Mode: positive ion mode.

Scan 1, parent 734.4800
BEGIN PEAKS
72.081 (int. 152) <C4H10N+>
76.892 (int. 9)
81.071 (int. 13) <C6H9+>
95.086 (int. 15) <C7H11+>
109.102 (int. 12) <C8H13+>
112.839 (int. 9)
125.096 (int. 11) <C8H13O+>
146.008 (int. 10) <C4H4NO5+>
237.111 (int. 31) <C11H18NaO4+>
238.115 (int. 29)
239.116 (int. 18) <C12H17NO4+•>
258.734 (int. 11)
276.883 (int. 13)
480.045 (int. 12)
487.333 (int. 13)
539.956 (int. 13)
658.464 (int. 16)
690.493 (int. 55) <C38H69NNaO8+ (loss of CO2)>
716.470 (int. 142) <C39H67NNaO9+ (loss of H2O)>
734.480 (int. 1000) <C39H69NNaO10+ precursor>
END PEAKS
Tentative composition C39H69NNaO10+. This ion alone may not settle the call. Retention 13.9 min.

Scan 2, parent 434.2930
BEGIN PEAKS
74.007 (int. 110) <C2H4NS+>
81.070 (int. 88) <C6H9+>
83.086 (int. 61) <C6H11+>
89.006 (int. 300) <C3H5OS+>
95.086 (int. 119) <C7H11+>
107.017 (int. 230) <C3H7O2S+>
109.102 (int. 60) <C8H13+>
114.038 (int. 70) <C5H8NS+>
120.012 (int. 502) <C3H6NO2S+>
122.027 (int. 512) <C3H8NO2S+>
132.048 (int. 134) <C5H10NOS+>
133.032 (int. 109) <C5H9O2S+>
160.043 (int. 194) <C6H10NO2S+>
161.027 (int. 73) <C6H9O3S+>
178.053 (int. 153) <C6H12NO3S+>
179.037 (int. 1000) <C6H11O4S+>
196.064 (int. 638) <C6H14NO4S+>
256.263 (int. 107) <C16H34NO+ (loss of C6H10O4S)>
280.263 (int. 77) <C18H34NO+ (loss of C4H10O4S)>
313.274 (int. 115) <C19H37O3+ (loss of C3H7NO2S)>
326.269 (int. 318) <C19H36NO3+ (loss of C3H8O2S)>
358.241 (int. 417) <C19H36NO3S+ (loss of C3H8O2)>
END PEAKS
[M+H]+ of C22H43NO5S; a weak lead is CCCCCCCCCCCCCCCC(=O)NC(CSCC(O)CO)C(=O)O or something close to it. Retention 13.8 min.
Structure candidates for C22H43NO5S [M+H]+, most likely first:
CCCCCCCCCCCCCCCC(=O)NC(CSCC(O)CO)C(=O)O: 0.51
CCCCCCCCCCCCCCCC(=O)NC(CSC(CO)CO)C(=O)O: 0.09
none of these: 0.40

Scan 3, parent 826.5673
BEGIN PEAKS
81.070 (int. 201) <C6H9+>
93.070 (int. 165) <C7H9+>
95.086 (int. 215) <C7H11+>
107.086 (int. 779) <C8H11+>
109.065 (int. 157) <C7H9O+>
109.102 (int. 216) <C8H13+>
111.081 (int. 111) <C7H11O+>
119.086 (int. 122) <C9H11+>
121.101 (int. 158) <C9H13+>
123.081 (int. 376) <C8H11O+>
125.096 (int. 1000) <C8H13O+>
133.101 (int. 138) <C10H13+>
135.081 (int. 243) <C9H11O+>
137.096 (int. 120) <C9H13O+>
149.096 (int. 775) <C10H13O+>
153.091 (int. 343) <C9H13O2+>
171.101 (int. 135) <C9H15O3+>
184.073 (int. 167) <C9H12O4+•>
247.169 (int. 181) <C16H23O2+>
517.352 (int. 132)
639.426 (int. 129)
657.439 (int. 149)
END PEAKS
C45H80NO12+; most likely C45H76O12 as [M+NH4]+. No structure assigned. Retention 14.2 min.
Structure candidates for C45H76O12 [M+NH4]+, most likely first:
COC1CC(CC2CCC(C)C(C(C)C(=O)O)O2)OC2(OC(C)(C3CCC(C)(C4OC(C5OC(COC(=O)C(C)C)(OC)C(C)CC5C)CC4C)O3)CC2C)C1C: 0.17
COC(=O)C(C)C1OC(CC2CC(OC)C(C)C3(O2)OC(C)(C2CCC(C)(C4OC(C5OC(O)(COC(=O)C(C)C)C(C)CC5C)CC4C)O2)CC3C)CCC1C (in silico): 0.03
none of these: 0.80

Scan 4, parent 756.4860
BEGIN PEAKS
81.070 (int. 270) <C6H9+>
93.070 (int. 358) <C7H9+>
95.086 (int. 381) <C7H11+>
107.086 (int. 1000) <C8H11+>
109.065 (int. 340) <C7H9O+>
109.102 (int. 375) <C8H13+>
111.081 (int. 386) <C7H11O+>
121.101 (int. 323) <C9H13+>
123.081 (int. 681) <C8H11O+>
125.096 (int. 726) <C8H13O+>
133.102 (int. 278) <C10H13+>
135.081 (int. 495) <C9H11O+>
137.096 (int. 394) <C9H13O+>
139.112 (int. 327) <C9H15O+>
149.096 (int. 318) <C10H13O+>
153.091 (int. 711) <C9H13O2+>
155.070 (int. 704) <C8H11O3+>
171.102 (int. 264) <C9H15O3+>
181.086 (int. 265) <C10H13O3+>
279.159 (int. 879) <C16H23O4+>
671.414 (int. 458)
689.424 (int. 314)
END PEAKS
C40H70NO12+; most likely C40H66O12 as [M+NH4]+. No structure assigned. Retention 14.5 min.

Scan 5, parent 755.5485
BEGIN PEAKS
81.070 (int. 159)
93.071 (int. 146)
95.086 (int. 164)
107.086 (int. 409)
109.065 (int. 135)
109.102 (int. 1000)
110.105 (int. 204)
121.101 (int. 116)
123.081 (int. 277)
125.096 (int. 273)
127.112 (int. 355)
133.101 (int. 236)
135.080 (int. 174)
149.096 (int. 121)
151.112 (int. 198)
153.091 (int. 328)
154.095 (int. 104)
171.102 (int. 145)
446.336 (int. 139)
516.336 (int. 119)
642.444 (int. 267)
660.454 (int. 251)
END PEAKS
Tentative composition C42H76NO10+. The selected precursor is its M+1 isotope peak. Retention 14.0 min.

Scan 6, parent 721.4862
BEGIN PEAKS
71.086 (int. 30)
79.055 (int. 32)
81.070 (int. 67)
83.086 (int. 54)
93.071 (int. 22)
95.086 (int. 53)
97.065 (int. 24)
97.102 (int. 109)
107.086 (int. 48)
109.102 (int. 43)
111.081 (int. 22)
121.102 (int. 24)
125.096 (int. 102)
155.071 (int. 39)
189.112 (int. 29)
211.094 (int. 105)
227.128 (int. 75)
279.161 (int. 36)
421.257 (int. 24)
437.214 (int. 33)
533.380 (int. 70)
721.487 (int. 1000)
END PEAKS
By mass alone: 155.071 C8H11O3+, 125.096 C8H13O+, 121.102 C9H13+, 111.081 C7H11O+, 109.102 C8H13+, 107.086 C8H11+, 97.102 C7H13+, 97.065 C6H9O+, 83.086 C6H11+, 81.070 C6H9+. Retention 14.1 min.

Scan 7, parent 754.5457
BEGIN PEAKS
81.070 (int. 114) <C6H9+>
93.070 (int. 120) <C7H9+>
95.086 (int. 144) <C7H11+>
107.086 (int. 324) <C8H11+>
109.065 (int. 110) <C7H9O+>
109.102 (int. 1000) <C8H13+>
119.086 (int. 99) <C9H11+>
121.101 (int. 130) <C9H13+>
123.081 (int. 218) <C8H11O+>
125.096 (int. 221) <C8H13O+>
127.112 (int. 305) <C8H15O+>
133.101 (int. 234) <C10H13+>
135.080 (int. 134) <C9H11O+>
137.096 (int. 115) <C9H13O+>
149.096 (int. 135) <C10H13O+>
151.112 (int. 167) <C10H15O+>
153.091 (int. 319) <C9H13O2+>
171.102 (int. 128) <C9H15O3+>
445.331 (int. 140) <C28H45O4+>
515.337 (int. 117)
641.441 (int. 198) <C39H61O7+ (loss of C3H15NO3)>
659.451 (int. 167) <C39H63O8+ (loss of C3H13NO2)>
END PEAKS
Tentative composition C42H76NO10+. Retention 13.8 min.

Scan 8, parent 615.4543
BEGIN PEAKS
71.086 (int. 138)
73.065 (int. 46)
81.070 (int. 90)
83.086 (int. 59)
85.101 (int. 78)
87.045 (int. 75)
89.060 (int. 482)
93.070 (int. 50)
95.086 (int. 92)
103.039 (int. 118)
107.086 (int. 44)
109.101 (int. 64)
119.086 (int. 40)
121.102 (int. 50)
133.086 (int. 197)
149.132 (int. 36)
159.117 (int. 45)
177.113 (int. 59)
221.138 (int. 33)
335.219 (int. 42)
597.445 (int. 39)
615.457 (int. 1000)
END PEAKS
By mass alone: 159.117 C12H15+, 133.086 C6H13O3+, 121.102 C9H13+, 119.086 C9H11+, 109.101 C8H13+, 107.086 C8H11+, 103.039 C4H7O3+, 95.086 C7H11+, 93.070 C7H9+, 89.060 C4H9O2+, 87.045 C4H7O2+, 85.101 C6H13+, 83.086 C6H11+, 81.070 C6H9+, 73.065 C4H9O+. Commonly read as 133.086 (polyethylene glycol unit), 89.060 (polyethylene glycol unit), though other structures fit. Retention 14.0 min.

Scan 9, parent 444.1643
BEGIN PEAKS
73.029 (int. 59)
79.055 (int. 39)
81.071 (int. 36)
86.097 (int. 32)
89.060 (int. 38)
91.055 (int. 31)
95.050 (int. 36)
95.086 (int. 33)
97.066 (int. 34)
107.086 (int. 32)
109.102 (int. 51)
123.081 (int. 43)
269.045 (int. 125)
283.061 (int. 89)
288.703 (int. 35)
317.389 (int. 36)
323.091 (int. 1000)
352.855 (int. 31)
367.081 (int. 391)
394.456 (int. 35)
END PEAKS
By mass alone: 109.102 C8H13+. Formula candidates: C23H26NO8+ 0.13. Retention 14.6 min.

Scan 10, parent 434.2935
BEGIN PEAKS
71.086 (int. 75) <C5H11+>
74.007 (int. 131) <C2H4NS+>
75.045 (int. 66) <C3H7O2+>
76.022 (int. 82) <C2H6NS+>
81.071 (int. 72) <C6H9+>
89.006 (int. 288) <C3H5OS+>
95.086 (int. 107) <C7H11+>
107.016 (int. 211) <C3H7O2S+>
114.037 (int. 79) <C5H8NS+>
120.012 (int. 583) <C3H6NO2S+>
122.027 (int. 360) <C3H8NO2S+>
132.048 (int. 152) <C5H10NOS+>
133.032 (int. 119) <C5H9O2S+>
160.043 (int. 216) <C6H10NO2S+>
161.027 (int. 98) <C6H9O3S+>
178.053 (int. 159) <C6H12NO3S+>
179.037 (int. 1000) <C6H11O4S+>
196.064 (int. 633) <C6H14NO4S+>
256.263 (int. 110) <C16H34NO+ (loss of C6H10O4S)>
313.273 (int. 110) <C19H37O3+ (loss of C3H7NO2S)>
326.269 (int. 331) <C19H36NO3+ (loss of C3H8O2S)>
358.241 (int. 538) <C19H36NO3S+ (loss of C3H8O2)>
END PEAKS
[M+H]+ of C22H43NO5S; a weak lead is CCCCCCCCCCCCCCCC(=O)NC(CSCC(O)CO)C(=O)O or something close to it. Retention 14.4 min.
Structure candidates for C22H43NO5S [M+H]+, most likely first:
CCCCCCCCCCCCCCCC(=O)NC(CSCC(O)CO)C(=O)O: 0.51
CCCCCCCCCCCCCCCC(=O)NC(CSC(CO)CO)C(=O)O: 0.09
none of these: 0.40

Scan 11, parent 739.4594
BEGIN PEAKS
81.071 (int. 206) <C6H9+>
93.070 (int. 365) <C7H9+>
95.086 (int. 332) <C7H11+>
97.065 (int. 217) <C6H9O+>
107.086 (int. 617) <C8H11+>
109.065 (int. 244) <C7H9O+>
111.081 (int. 461) <C7H11O+>
123.081 (int. 393) <C8H11O+>
125.096 (int. 474) <C8H13O+>
133.101 (int. 223) <C10H13+>
135.080 (int. 437) <C9H11O+>
137.096 (int. 249) <C9H13O+>
139.112 (int. 316) <C9H15O+>
153.091 (int. 579) <C9H13O2+>
155.070 (int. 820) <C8H11O3+>
159.117 (int. 198) <C12H15+>
171.102 (int. 199) <C9H15O3+>
181.086 (int. 411) <C10H13O3+>
279.159 (int. 1000) <C16H23O4+>
421.260 (int. 240) <C24H37O6+>
475.304 (int. 293)
671.410 (int. 234)
END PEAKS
C40H67O12+; most likely C40H66O12 as [M+H]+. No structure assigned. Retention 14.0 min.

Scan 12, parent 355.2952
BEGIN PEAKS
73.039 (int. 50) <C2H5N2O+>
75.055 (int. 72) <C2H7N2O+>
81.069 (int. 142) <C6H9+>
83.085 (int. 113) <C6H11+>
84.080 (int. 109)
85.039 (int. 74)
87.054 (int. 91)
91.049 (int. 87)
95.084 (int. 195)
97.100 (int. 84)
98.095 (int. 142)
103.049 (int. 104)
109.100 (int. 100)
208.206 (int. 96) <C14H26N+ (loss of C6H13NO3)>
210.222 (int. 77) <C14H28N+ (loss of C6H11NO3)>
224.237 (int. 181) <C15H30N+ (loss of C5H9NO3)>
225.233 (int. 95) <C14H29N2+ (loss of C6H10O3)>
227.248 (int. 53) <C14H31N2+ (loss of C6H8O3)>
239.248 (int. 88) <C15H31N2+ (loss of C5H8O3)>
267.243 (int. 764) <C16H31N2O+ (loss of C4H8O2)>
285.254 (int. 1000) <C16H33N2O2+ (loss of C4H6O)>
355.295 (int. 263) <C20H39N2O3+ precursor>
END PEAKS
Tentative composition C20H39N2O3+. Retention 13.9 min.

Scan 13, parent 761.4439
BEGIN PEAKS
79.055 (int. 113) <C6H7+>
81.070 (int. 176) <C6H9+>
93.070 (int. 166) <C7H9+>
95.086 (int. 229) <C7H11+>
101.071 (int. 232)
105.070 (int. 143) <C8H9+>
107.086 (int. 708) <C8H11+>
109.065 (int. 201) <C7H9O+>
109.101 (int. 172) <C8H13+>
111.081 (int. 108) <C7H11O+>
119.086 (int. 109) <C9H11+>
121.102 (int. 166) <C9H13+>
123.081 (int. 379) <C8H11O+>
125.096 (int. 862) <C8H13O+>
135.080 (int. 195) <C9H11O+>
149.096 (int. 759) <C10H13O+>
153.091 (int. 295) <C9H13O2+>
163.112 (int. 106) <C11H15O+>
171.102 (int. 176) <C9H15O3+>
247.169 (int. 147) <C16H23O2+>
657.445 (int. 111)
701.449 (int. 1000) <C37H65O12+ (loss of C3HNa)>
END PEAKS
Tentative composition C40H66NaO12+. This ion alone may not settle the call. Retention 14.1 min.

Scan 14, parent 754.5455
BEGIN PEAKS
81.071 (int. 149) <C6H9+>
93.070 (int. 147) <C7H9+>
95.086 (int. 147) <C7H11+>
107.086 (int. 402) <C8H11+>
108.089 (int. 119)
109.065 (int. 136) <C7H9O+>
109.102 (int. 1000) <C8H13+>
110.105 (int. 380)
121.101 (int. 123) <C9H13+>
123.081 (int. 238) <C8H11O+>
125.096 (int. 298) <C8H13O+>
127.112 (int. 347) <C8H15O+>
128.115 (int. 121)
133.101 (int. 204) <C10H13+>
135.081 (int. 168) <C9H11O+>
137.096 (int. 139) <C9H13O+>
149.096 (int. 147) <C10H13O+>
151.112 (int. 166) <C10H15O+>
153.091 (int. 333) <C9H13O2+>
171.102 (int. 128) <C9H15O3+>
643.448 (int. 240)
661.458 (int. 217)
END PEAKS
C42H76NO10+; most likely C42H72O10 as [M+NH4]+. No structure assigned. Retention 14.6 min.

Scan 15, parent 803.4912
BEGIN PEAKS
71.086 (int. 248) <C5H11+>
73.065 (int. 108) <C4H9O+>
81.070 (int. 125) <C6H9+>
83.086 (int. 104) <C6H11+>
85.102 (int. 188) <C6H13+>
87.044 (int. 127) <C4H7O2+>
89.060 (int. 1000)
90.063 (int. 82)
91.054 (int. 50) <C7H7+>
93.070 (int. 53) <C7H9+>
95.086 (int. 137) <C7H11+>
97.101 (int. 80) <C7H13+>
107.086 (int. 49) <C8H11+>
109.101 (int. 96) <C8H13+>
117.091 (int. 126) <C6H13O2+>
133.086 (int. 368)
133.101 (int. 64) <C10H13+>
177.112 (int. 122)
237.109 (int. 137) <C11H18NaO4+>
238.113 (int. 97)
761.492 (int. 104)
787.479 (int. 104)
END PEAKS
[M+Na]+ of C43H72O12; a weak lead is COC(=O)C(C)C1OC(CC2CC(OC)C(C)C3(O2)OC(C)(C2CCC(C)(C4OC(C5OC(O)(COC(C)=O)C(C)CC5C)CC4C)O2)CC3C)CCC1C or something close to it. This ion alone may not settle the call. Retention 14.1 min.

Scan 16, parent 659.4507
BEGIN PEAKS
81.070 (int. 108) <C6H9+>
93.070 (int. 97) <C7H9+>
95.086 (int. 142) <C7H11+>
107.086 (int. 356) <C8H11+>
109.065 (int. 140) <C7H9O+>
109.102 (int. 1000) <C8H13+>
111.081 (int. 93) <C7H11O+>
119.086 (int. 103) <C9H11+>
121.101 (int. 106) <C9H13+>
123.081 (int. 207) <C8H11O+>
125.096 (int. 187) <C8H13O+>
127.112 (int. 281) <C8H15O+>
133.101 (int. 236) <C10H13+>
135.081 (int. 138) <C9H11O+>
137.096 (int. 121) <C9H13O+>
149.096 (int. 96) <C10H13O+>
151.112 (int. 143) <C10H15O+>
153.091 (int. 224) <C9H13O2+>
159.117 (int. 72) <C12H15+>
171.102 (int. 87) <C9H15O3+>
207.174 (int. 112) <C14H23O+>
249.185 (int. 101) <C16H25O2+>
END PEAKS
C39H63O8+; most likely C39H62O8 as [M+H]+. No structure assigned. Retention 13.8 min.
Structure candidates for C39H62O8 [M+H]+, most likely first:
C=CC=CCCC1OC2CCC3(C)OC4C(O)CC5(C)OC(CCC=C(C)C(C)=CCO)C(C)CC5OC4CC3OC2CCC1(C)O: 0.35
none of these: 0.65

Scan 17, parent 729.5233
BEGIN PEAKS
81.071 (int. 114) <C6H9+>
93.070 (int. 110) <C7H9+>
95.086 (int. 123) <C7H11+>
107.086 (int. 324) <C8H11+>
108.089 (int. 135)
109.102 (int. 1000) <C8H13+>
110.105 (int. 484)
121.101 (int. 101) <C9H13+>
123.081 (int. 163) <C8H11O+>
125.096 (int. 191) <C8H13O+>
127.112 (int. 283) <C8H15O+>
128.115 (int. 160)
133.101 (int. 158) <C10H13+>
134.104 (int. 110)
135.081 (int. 125) <C9H11O+>
137.096 (int. 94) <C9H13O+>
151.112 (int. 139) <C10H15O+>
153.091 (int. 188) <C9H13O2+>
154.094 (int. 173)
171.102 (int. 111) <C9H15O3+>
644.451 (int. 245) <C35H64O10+•>
662.463 (int. 341) <C38H64NO8+ (loss of CH9NO2)>
END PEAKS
Tentative composition C39H73N2O10+. This ion alone may not settle the call. Retention 14.7 min.

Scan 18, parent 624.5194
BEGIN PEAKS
79.055 (int. 82) <C6H7+>
81.070 (int. 167) <C6H9+>
83.086 (int. 103) <C6H11+>
91.055 (int. 47) <C7H7+>
93.070 (int. 118) <C7H9+>
95.086 (int. 187) <C7H11+>
97.065 (int. 52) <C6H9O+>
97.102 (int. 54) <C7H13+>
107.086 (int. 113) <C8H11+>
109.102 (int. 102) <C8H13+>
119.086 (int. 69) <C9H11+>
121.101 (int. 110) <C9H13+>
123.117 (int. 85) <C9H15+>
135.117 (int. 45) <C10H15+>
137.060 (int. 69) <C8H9O2+>
139.039 (int. 48) <C7H7O3+>
147.117 (int. 47) <C11H15+>
151.039 (int. 52) <C8H7O3+>
153.055 (int. 162) <C8H9O3+>
525.429 (int. 80)
543.441 (int. 1000) <C35H59O4+ (loss of C2H11NO2)>
561.449 (int. 110)
END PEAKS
[M+NH4]+ of C37H66O6; a weak lead is CCCCCC(=O)CCCCCCC(O)C1CCC(C(O)CCCCCCCCCCCCCCC2=CC(C)OC2=O)O1 or something close to it. Retention 14.5 min.

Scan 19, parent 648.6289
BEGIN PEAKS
81.070 (int. 193) <C6H9+>
83.086 (int. 346) <C6H11+>
85.102 (int. 1000) <C6H13+>
93.070 (int. 121) <C7H9+>
95.086 (int. 272) <C7H11+>
97.102 (int. 372) <C7H13+>
109.101 (int. 242) <C8H13+>
111.117 (int. 151) <C8H15+>
123.117 (int. 199) <C9H15+>
125.133 (int. 95) <C9H17+>
137.132 (int. 106) <C10H17+>
141.127 (int. 140) <C9H17O+>
239.237 (int. 108) <C16H31O+>
253.253 (int. 252) <C17H33O+>
267.269 (int. 122) <C18H35O+>
281.284 (int. 110) <C19H37O+>
295.299 (int. 176) <C20H39O+>
309.315 (int. 180) <C21H41O+>
337.348 (int. 97)
443.460 (int. 104)
461.472 (int. 263) <C32H61O+ (loss of C10H21NO2)>
489.465 (int. 100)
END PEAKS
Tentative composition C42H82NO3+. Retention 14.5 min.

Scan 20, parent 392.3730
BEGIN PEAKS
71.086 (int. 236) <C5H11+>
72.090 (int. 45)
83.086 (int. 42) <C6H11+>
85.102 (int. 124) <C6H13+>
89.060 (int. 1000)
90.063 (int. 106)
97.102 (int. 43) <C7H13+>
98.061 (int. 75)
107.071 (int. 107) <C4H11O3+>
126.055 (int. 107)
133.086 (int. 338)
134.089 (int. 49)
140.071 (int. 67)
151.097 (int. 484) <C6H15O4+>
182.045 (int. 72)
182.081 (int. 331)
185.071 (int. 87)
195.123 (int. 69)
200.055 (int. 140)
228.050 (int. 102)
251.118 (int. 211)
347.315 (int. 236) <C20H43O4+ (loss of C2H7N)>
END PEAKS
C22H50NO4+; most likely C22H46O4 as [M+NH4]+. No structure assigned. A better scan would help confirm this. Retention 14.4 min.
Structure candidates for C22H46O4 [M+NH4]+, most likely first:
2-[2-(2-hexadecoxyethoxy)ethoxy]ethanol, CCCCCCCCCCCCCCCCOCCOCCOCCO: 0.45
none of these: 0.55

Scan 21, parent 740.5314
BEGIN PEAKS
81.070 (int. 107) <C6H9+>
93.070 (int. 121) <C7H9+>
95.086 (int. 113) <C7H11+>
107.086 (int. 811) <C8H11+>
109.101 (int. 1000) <C8H13+>
123.081 (int. 228) <C8H11O+>
125.096 (int. 341) <C8H13O+>
127.112 (int. 392) <C8H15O+>
133.101 (int. 184) <C10H13+>
135.080 (int. 202) <C9H11O+>
149.096 (int. 116) <C10H13O+>
151.112 (int. 136) <C10H15O+>
153.091 (int. 501) <C9H13O2+>
167.107 (int. 179) <C10H15O2+>
185.117 (int. 706) <C10H17O3+>
207.174 (int. 129) <C14H23O+>
249.185 (int. 110) <C16H25O2+>
391.284 (int. 111) <C24H39O4+>
431.315 (int. 131) <C27H43O4+>
445.331 (int. 135) <C28H45O4+>
655.457 (int. 125) <C40H63O7+ (loss of CH11NO3)>
673.467 (int. 202) <C40H65O8+ (loss of CH9NO2)>
END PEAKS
[M+NH4]+ of C41H70O10; a weak lead is Nigericin, (28S)-, COC1CC(CC2CCC(C)C(C(C)C(C)=O)O2)OC2(OC(C)(C3CCC(C)(C4OC(C5OC(O)(CO)C(C)CC5C)CC4C)O3)CC2C)C1C or something close to it. Retention 14.3 min.
Structure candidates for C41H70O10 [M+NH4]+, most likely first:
Nigericin, (28S)-, COC1CC(CC2CCC(C)C(C(C)C(C)=O)O2)OC2(OC(C)(C3CCC(C)(C4OC(C5OC(O)(CO)C(C)CC5C)CC4C)O3)CC2C)C1C: 0.10
Grisorixin methyl ester, COC(=O)C(C)C1OC(CC2CC(OC)C(C)C3(O2)OC(C)(C2CCC(C)(C4OC(C5OC(C)(O)C(C)CC5C)CC4C)O2)CC3C)CCC1C: 0.05
none of these: 0.85

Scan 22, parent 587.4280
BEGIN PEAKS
387.214 (int. 109) <C21H32NaO5+>
569.418 (int. 146) <C34H58NaO5+ (loss of H2O)>
587.428 (int. 1000) <C34H60NaO6+ precursor>
END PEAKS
Tentative composition C34H60NaO6+. Retention 13.7 min.

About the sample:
Organism: Streptomyces cattleya
Mass spectrometer: Q Exactive
Medium: R5A
Genotype: wild type
Extract: methanol
Data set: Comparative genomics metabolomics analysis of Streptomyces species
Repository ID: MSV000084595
